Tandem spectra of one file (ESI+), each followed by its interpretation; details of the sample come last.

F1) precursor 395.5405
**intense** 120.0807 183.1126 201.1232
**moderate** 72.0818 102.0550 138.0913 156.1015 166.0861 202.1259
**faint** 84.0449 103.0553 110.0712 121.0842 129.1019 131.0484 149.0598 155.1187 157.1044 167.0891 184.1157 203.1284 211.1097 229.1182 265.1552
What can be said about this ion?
Fragments with one fitting formula: 120.0807 C8H10N+, 102.0550 C4H8NO2+, 84.0449 C4H6NO+, 72.0818 C4H10N+. Observed at 191 s.

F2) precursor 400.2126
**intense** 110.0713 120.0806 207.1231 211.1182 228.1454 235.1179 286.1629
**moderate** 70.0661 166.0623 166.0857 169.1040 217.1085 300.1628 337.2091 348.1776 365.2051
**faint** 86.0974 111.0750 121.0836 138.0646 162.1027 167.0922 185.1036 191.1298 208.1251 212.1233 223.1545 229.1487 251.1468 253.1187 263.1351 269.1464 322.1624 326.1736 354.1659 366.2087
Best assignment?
Fragments with one fitting formula: 120.0806 C8H10N+, 86.0974 C5H12N+, 70.0661 C4H8N+. Observed at 191 s.

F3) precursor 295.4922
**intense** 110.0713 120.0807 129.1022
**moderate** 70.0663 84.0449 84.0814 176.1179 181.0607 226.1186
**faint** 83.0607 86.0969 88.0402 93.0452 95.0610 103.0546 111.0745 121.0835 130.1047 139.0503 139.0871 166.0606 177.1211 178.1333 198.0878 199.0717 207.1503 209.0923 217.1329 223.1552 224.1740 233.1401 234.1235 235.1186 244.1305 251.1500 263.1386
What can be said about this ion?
Fragments with one fitting formula: 86.0969 C5H12N+, 84.0814 C5H10N+, 84.0449 C4H6NO+, 83.0607 C4H7N2+. Observed at 192 s.

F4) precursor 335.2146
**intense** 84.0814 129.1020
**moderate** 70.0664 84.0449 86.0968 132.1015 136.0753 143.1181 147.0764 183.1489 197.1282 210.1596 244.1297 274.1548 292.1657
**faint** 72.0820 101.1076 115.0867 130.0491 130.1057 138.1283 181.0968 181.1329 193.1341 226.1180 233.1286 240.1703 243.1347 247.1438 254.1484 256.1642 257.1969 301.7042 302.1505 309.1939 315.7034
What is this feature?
Fragments with one fitting formula: 138.1283 C9H16N+, 130.0491 C5H8NO3+, 115.0867 C5H11N2O+, 86.0968 C5H12N+, 84.0814 C5H10N+, 84.0449 C4H6NO+. Observed at 194 s.

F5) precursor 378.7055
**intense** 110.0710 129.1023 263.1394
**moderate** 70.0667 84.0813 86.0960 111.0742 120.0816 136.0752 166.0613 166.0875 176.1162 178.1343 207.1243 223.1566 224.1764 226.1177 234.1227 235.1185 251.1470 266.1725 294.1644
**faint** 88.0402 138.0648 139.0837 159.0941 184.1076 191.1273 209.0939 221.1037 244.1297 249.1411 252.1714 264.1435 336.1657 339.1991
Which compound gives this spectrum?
Fragments with one fitting formula: 120.0816 C8H10N+, 88.0402 C3H6NO2+, 86.0960 C5H12N+, 84.0813 C5H10N+. Observed at 194 s.

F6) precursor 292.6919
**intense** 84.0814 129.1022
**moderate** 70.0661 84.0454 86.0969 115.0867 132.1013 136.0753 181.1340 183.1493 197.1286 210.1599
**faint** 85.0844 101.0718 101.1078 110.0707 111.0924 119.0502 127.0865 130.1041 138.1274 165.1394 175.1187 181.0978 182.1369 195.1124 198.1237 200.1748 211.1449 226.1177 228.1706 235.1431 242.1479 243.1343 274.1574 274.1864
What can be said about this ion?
Fragments with one fitting formula: 86.0969 C5H12N+, 84.0814 C5H10N+, 84.0454 C4H6NO+, 70.0661 C4H8N+. Observed at 195 s.

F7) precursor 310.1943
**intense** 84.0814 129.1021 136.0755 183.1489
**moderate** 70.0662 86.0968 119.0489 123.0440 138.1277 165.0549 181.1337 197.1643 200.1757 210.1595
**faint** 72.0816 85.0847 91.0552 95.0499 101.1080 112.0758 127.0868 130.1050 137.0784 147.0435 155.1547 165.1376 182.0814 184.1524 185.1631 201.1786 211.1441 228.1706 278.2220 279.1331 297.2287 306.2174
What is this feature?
Fragments with one fitting formula: 138.1277 C9H16N+, 101.1080 C5H13N2+, 91.0552 C7H7+, 86.0968 C5H12N+, 84.0814 C5H10N+, 70.0662 C4H8N+. Ranked ion formulas (unconfirmed): C16H28N3OS+, score 0.16. Observed at 200 s.

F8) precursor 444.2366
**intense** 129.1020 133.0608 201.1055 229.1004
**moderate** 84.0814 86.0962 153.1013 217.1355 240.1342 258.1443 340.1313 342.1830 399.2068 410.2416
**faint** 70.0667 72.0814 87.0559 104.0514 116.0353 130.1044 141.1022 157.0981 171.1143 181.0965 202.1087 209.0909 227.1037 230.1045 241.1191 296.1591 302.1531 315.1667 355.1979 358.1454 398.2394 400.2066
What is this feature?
Fragments with one fitting formula: 87.0559 C3H7N2O+, 86.0962 C5H12N+, 84.0814 C5H10N+, 72.0814 C4H10N+. Observed at 201 s.

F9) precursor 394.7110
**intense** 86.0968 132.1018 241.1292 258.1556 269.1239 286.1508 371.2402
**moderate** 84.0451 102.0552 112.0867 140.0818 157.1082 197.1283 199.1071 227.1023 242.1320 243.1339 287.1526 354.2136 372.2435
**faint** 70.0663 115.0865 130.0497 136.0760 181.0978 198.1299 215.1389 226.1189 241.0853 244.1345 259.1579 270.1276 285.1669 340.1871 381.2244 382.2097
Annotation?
Fragments with one fitting formula: 136.0760 C8H10NO+, 130.0497 C5H8NO3+, 115.0865 C5H11N2O+, 102.0552 C4H8NO2+, 86.0968 C5H12N+, 84.0451 C4H6NO+. Observed at 201 s.

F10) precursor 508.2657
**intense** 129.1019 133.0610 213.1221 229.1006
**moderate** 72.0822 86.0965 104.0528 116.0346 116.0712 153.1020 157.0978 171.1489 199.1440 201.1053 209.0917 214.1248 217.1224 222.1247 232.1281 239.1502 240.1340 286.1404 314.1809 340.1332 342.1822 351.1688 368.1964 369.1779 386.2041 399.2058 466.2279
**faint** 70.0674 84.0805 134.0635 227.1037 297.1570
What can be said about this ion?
Fragments with one fitting formula: 116.0712 C5H10NO2+, 116.0346 C4H6NO3+, 86.0965 C5H12N+, 84.0805 C5H10N+. Observed at 202 s.

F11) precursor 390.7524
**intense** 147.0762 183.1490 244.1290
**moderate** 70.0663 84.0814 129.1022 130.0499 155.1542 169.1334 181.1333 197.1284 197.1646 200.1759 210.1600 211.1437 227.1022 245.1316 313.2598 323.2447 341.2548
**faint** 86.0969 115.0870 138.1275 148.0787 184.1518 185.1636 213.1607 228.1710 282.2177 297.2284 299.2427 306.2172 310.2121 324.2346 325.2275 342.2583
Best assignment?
Fragments with one fitting formula: 155.1542 C9H19N2+, 147.0762 C5H11N2O3+, 138.1275 C9H16N+, 130.0499 C5H8NO3+, 86.0969 C5H12N+, 84.0814 C5H10N+. Observed at 203 s.

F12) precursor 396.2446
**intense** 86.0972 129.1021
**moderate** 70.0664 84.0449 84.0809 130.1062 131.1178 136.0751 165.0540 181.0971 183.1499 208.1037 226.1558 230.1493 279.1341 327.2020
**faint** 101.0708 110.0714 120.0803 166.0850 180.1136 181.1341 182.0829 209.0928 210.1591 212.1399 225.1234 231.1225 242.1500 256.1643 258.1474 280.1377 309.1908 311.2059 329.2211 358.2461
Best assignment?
Fragments with one fitting formula: 120.0803 C8H10N+, 101.0708 C4H9N2O+, 86.0972 C5H12N+, 84.0809 C5H10N+, 84.0449 C4H6NO+. Observed at 207 s.

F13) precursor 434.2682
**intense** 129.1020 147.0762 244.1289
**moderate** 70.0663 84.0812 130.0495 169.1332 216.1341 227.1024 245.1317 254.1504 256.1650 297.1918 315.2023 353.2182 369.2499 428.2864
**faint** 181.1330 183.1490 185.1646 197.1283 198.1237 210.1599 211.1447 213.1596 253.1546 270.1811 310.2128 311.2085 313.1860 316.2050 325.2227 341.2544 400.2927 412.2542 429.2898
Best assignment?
Fragments with one fitting formula: 147.0762 C5H11N2O3+, 130.0495 C5H8NO3+, 84.0812 C5H10N+. Observed at 208 s.

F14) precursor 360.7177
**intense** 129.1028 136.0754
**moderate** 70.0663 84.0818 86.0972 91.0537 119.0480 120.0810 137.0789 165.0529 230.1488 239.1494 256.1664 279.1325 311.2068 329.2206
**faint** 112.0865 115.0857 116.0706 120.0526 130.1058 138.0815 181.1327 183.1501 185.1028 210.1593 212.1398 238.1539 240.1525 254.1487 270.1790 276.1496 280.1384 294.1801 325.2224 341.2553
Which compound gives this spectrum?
Fragments with one fitting formula: 129.1028 C6H13N2O+, 120.0810 C8H10N+, 116.0706 C5H10NO2+, 115.0857 C5H11N2O+, 112.0865 C5H10N3+, 91.0537 C7H7+, 86.0972 C5H12N+, 84.0818 C5H10N+. Observed at 208 s.

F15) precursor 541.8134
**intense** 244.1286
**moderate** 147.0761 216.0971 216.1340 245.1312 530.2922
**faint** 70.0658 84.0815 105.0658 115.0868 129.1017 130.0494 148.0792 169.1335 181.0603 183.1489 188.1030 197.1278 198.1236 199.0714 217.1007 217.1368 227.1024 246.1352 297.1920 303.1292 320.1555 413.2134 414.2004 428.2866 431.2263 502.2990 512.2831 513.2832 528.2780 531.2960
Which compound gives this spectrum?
Fragments with one fitting formula: 147.0761 C5H11N2O3+, 130.0494 C5H8NO3+. Observed at 210 s.

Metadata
Source given for the study: food metagenome
Mass spectrometer: maXis
Method: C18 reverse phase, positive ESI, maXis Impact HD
Material: food
Extract: ethanol-water
Study: GFOP - Food - Plate1-26;28
Accession: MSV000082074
